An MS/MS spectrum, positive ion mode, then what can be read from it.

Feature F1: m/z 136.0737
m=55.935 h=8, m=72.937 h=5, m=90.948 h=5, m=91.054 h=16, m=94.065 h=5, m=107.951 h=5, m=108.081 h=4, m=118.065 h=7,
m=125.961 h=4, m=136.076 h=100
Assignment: Formula: undetermined. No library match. Elutes at 1.6 min.

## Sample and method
Organism or sample type: Mus musculus
Instrument: Q Exactive
Study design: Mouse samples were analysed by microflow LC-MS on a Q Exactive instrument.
Preparation in this study: Microflow LC on a Q Exactive.
Method: microflow LC, Q Exactive
Title: 07192021 samples QE data
